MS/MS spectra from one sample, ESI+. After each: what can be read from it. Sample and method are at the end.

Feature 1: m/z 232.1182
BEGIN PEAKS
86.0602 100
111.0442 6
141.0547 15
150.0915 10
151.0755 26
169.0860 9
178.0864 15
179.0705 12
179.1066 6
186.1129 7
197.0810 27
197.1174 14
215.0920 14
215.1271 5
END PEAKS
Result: Ion C10H18NO5+, likely [M+H]+ of C10H17NO5; structure open. A better scan would help confirm this. Confidence 0.77. RT = 144 s.
Assigned peaks: m/z 215.0920 C10H15O5+ (loss of NH3) | m/z 197.0810 C10H13O4+ (loss of H2O + NH3) | m/z 186.1129 C9H16NO3+ (loss of CH2O2) | m/z 179.0705 C10H11O3+ (loss of 2 H2O + NH3) | m/z 178.0864 C10H12NO2+ (loss of 3 H2O) | m/z 169.0860 C9H13O3+ (loss of CH5NO2) | m/z 151.0755 C9H11O2+ (loss of CH7NO3) | m/z 150.0915 C9H12NO+ (loss of CH6O4) | m/z 141.0547 C7H9O3+ (loss of C3H9NO2) | m/z 111.0442 C6H7O2+ | m/z 86.0602 C4H8NO+

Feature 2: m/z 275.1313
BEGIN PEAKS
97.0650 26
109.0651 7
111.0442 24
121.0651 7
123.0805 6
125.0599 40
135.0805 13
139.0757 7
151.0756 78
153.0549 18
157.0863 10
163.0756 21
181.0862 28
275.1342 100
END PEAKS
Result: Tentative formulas, best first: C13H23O4S+ (88% of fragment height). If right, neutral C13H22O4S, [M+H]+. Under C13H23O4S+: assigned ions: 181.0862 C10H13O3+, 163.0756 C10H11O2+, 157.0863 C8H13O3+, 153.0549 C8H9O3+, 151.0756 C9H11O2+, 139.0757 C8H11O2+, 135.0805 C9H11O+, 125.0599 C7H9O2+, 123.0805 C8H11O+, 121.0651 C8H9O+, 111.0442 C6H7O2+, 109.0651 C7H9O+, 97.0650 C6H9O+. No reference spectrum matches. RT = 153 s

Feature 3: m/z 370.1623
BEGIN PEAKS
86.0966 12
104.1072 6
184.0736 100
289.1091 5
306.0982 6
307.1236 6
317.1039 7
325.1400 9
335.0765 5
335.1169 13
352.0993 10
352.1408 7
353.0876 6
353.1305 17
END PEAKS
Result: A weak lead: LPC 6:1;O, C14H28NO8P, [M+H]+. Confidence 0.69. RT = 135 s.
Assigned peaks: m/z 184.0736 C5H15NO4P+ | m/z 104.1072 C5H14NO+ | m/z 86.0966 C5H12N+

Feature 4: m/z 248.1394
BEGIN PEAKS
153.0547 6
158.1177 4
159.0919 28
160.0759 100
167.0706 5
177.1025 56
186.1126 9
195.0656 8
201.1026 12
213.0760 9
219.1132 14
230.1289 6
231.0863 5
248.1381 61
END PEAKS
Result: [M+H]+ of C13H17N3O2; a weak lead is 3-amino-N-[2-(5-hydroxy-1H-indol-3-yl)ethyl]propanamide, NCCC(=O)NCCc1c[nH]c2ccc(O)cc12 or something close to it. Class: Indoles and derivatives. Confidence 0.51. RT = 155 s.
Assigned peaks: m/z 248.1381 precursor | m/z 230.1289 C13H16N3O+ (loss of H2O) | m/z 219.1132 C12H15N2O2+ (loss of CH3N) | m/z 201.1026 C12H13N2O+ (loss of CH5NO) | m/z 177.1025 C10H13N2O+ (loss of C3H5NO) | m/z 160.0759 C10H10NO+ (loss of C3H8N2O) | m/z 159.0919 C10H11N2+ (loss of C3H7NO2)
Possible structures for C13H17N3O2 [M+H]+ (probability): 3-amino-N-[2-(5-hydroxy-1H-indol-3-yl)ethyl]propanamide, NCCC(=O)NCCc1c[nH]c2ccc(O)cc12 (0.33) | other (0.67)

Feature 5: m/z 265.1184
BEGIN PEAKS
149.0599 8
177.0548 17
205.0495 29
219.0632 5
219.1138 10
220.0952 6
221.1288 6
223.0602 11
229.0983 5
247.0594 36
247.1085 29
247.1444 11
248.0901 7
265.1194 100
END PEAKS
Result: Ion formula probably C13H17N2O4+. Confidence 0.88. RT = 136 s.
Assigned peaks: m/z 265.1194 precursor | m/z 247.1085 C13H15N2O3+ (loss of H2O) | m/z 229.0983 C13H13N2O2+ (loss of 2 H2O) | m/z 221.1288 C12H17N2O2+ (loss of CO2) | m/z 219.1138 C12H15N2O2+ (loss of CH2O2) | m/z 205.0495 C11H9O4+ (loss of C2H8N2) | m/z 177.0548 C10H9O3+ (loss of C3H8N2O) | m/z 149.0599 C9H9O2+

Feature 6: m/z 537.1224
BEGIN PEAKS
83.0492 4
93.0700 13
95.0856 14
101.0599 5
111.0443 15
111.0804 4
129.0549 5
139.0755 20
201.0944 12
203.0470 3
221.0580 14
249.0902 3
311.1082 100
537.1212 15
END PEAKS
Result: Fragments with one fitting formula: 139.0755 C8H11O2+, 129.0549 C6H9O3+, 111.0443 C6H7O2+, 101.0599 C5H9O2+, 95.0856 C7H11+, 93.0700 C7H9+. Formula: undetermined. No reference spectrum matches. RT = 145 s

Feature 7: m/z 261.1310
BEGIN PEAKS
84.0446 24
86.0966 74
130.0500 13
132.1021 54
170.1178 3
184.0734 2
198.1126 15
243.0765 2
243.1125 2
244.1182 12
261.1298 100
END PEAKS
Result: Fragments with one fitting formula: 132.1021 C6H14NO2+, 86.0966 C5H12N+, 84.0446 C4H6NO+. Formula: undetermined. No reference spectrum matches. RT = 141 s

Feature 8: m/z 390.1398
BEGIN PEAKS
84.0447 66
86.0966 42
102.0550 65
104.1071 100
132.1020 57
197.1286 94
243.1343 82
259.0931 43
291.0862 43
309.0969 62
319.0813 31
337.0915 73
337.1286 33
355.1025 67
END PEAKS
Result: Ion formula probably C16H24NO10+. Confidence 0.79. RT = 148 s.
Assigned peaks: m/z 355.1025 C16H19O9+ (loss of H2O + NH3) | m/z 337.0915 C16H17O8+ (loss of 2 H2O + NH3) | m/z 319.0813 C16H15O7+ (loss of H9NO3) | m/z 309.0969 C15H17O7+ (loss of CH7NO3) | m/z 291.0862 C15H15O6+ (loss of CH9NO4)

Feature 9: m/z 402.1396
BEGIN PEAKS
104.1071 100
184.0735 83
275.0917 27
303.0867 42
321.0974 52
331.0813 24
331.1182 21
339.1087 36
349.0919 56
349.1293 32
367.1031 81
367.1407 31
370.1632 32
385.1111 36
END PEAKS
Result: Neutral losses: H2O + NH3 to 367.1031. Tentative formulas, best first: C17H24NO10+ (66% of fragment height). Under C17H24NO10+: peaks explained: 367.1031 C17H19O9+, 349.0919 C17H17O8+, 339.1087 C16H19O8+, 331.0813 C17H15O7+, 321.0974 C16H17O7+, 303.0867 C16H15O6+, 275.0917 C15H15O5+. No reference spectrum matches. RT = 141 s

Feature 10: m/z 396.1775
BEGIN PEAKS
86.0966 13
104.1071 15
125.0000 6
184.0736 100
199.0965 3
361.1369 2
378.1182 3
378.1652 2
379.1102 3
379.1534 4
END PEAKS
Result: A weak lead: LPC 8:2;O, C16H30NO8P, [M+H]+. Confidence 0.78. RT = 151 s.
Assigned peaks: m/z 184.0736 C5H15NO4P+ | m/z 125.0000 C2H6O4P+ | m/z 104.1071 C5H14NO+ | m/z 86.0966 C5H12N+

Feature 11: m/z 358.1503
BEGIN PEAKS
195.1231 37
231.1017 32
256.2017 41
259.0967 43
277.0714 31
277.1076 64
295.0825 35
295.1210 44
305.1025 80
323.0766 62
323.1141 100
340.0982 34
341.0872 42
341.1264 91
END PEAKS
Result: Ion C16H24NO8+, likely [M+NH4]+ of C16H20O8; structure open. Confidence 0.95. RT = 144 s.
Assigned peaks: m/z 305.1025 C16H17O6+ (loss of 2 H2O + NH3) | m/z 277.1076 C15H17O5+ (loss of CH7NO3) | m/z 277.0714 C14H13O6+ (loss of C2H11NO2) | m/z 259.0967 C15H15O4+ (loss of CH9NO4) | m/z 231.1017 C14H15O3+ | m/z 195.1231 C8H19O5+

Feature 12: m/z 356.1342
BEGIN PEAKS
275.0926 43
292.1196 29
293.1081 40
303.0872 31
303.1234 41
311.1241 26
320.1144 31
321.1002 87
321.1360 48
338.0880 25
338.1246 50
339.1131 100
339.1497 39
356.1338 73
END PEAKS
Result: Composition C16H22NO8+; not identified further. A better scan would help confirm this. RT = 160 s

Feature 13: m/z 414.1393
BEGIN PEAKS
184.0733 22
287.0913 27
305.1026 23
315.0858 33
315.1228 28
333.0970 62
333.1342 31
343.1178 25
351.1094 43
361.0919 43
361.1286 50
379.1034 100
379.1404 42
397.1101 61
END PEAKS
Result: Ion C18H24NO10+, likely [M+NH4]+ of C18H20O10; structure open. Confidence 0.89. RT = 159 s.
Assigned peaks: m/z 379.1034 C18H19O9+ (loss of H2O + NH3) | m/z 361.0919 C18H17O8+ (loss of 2 H2O + NH3) | m/z 333.0970 C17H17O7+ (loss of CH7NO3) | m/z 315.0858 C17H15O6+ (loss of CH9NO4) | m/z 305.1026 C16H17O6+ | m/z 287.0913 C16H15O5+ | m/z 184.0733 C9H12O4+•

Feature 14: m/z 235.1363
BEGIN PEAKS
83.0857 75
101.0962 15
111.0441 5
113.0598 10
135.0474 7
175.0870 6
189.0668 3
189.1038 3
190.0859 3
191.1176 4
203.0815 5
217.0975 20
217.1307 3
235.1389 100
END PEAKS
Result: Tentative formulas, best first: C11H23O3S+ (54% of fragment height). If right, neutral C11H22O3S, [M+H]+. Under C11H23O3S+: fragment formulas: 135.0474 C5H11O2S+, 113.0598 C6H9O2+, 111.0441 C6H7O2+, 101.0962 C6H13O+, 83.0857 C6H11+. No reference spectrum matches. RT = 140 s

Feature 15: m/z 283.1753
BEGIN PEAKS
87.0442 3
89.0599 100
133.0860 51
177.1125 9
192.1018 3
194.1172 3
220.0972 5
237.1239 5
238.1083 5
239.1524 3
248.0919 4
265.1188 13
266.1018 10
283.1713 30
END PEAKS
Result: [M+H]+ of C12H26O7, probably Hexaethylene glycol, OCCOCCOCCOCCOCCOCCO. Class: Organooxygen compounds. Confidence 0.82. RT = 149 s.
Assigned peaks: m/z 177.1125 C8H17O4+ | m/z 133.0860 C6H13O3+ | m/z 89.0599 C4H9O2+
Possible structures for C12H26O7 [M+H]+ (probability): Hexaethylene glycol, OCCOCCOCCOCCOCCOCCO (0.82) | other (0.18)

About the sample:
Source given for the study: Ocean Environmental Samples
Mass spectrometer: Q Exactive
This injection: method: Q Exactive
Dataset: 220420 EcoHABMBARI0421 EnvMetabOrbi
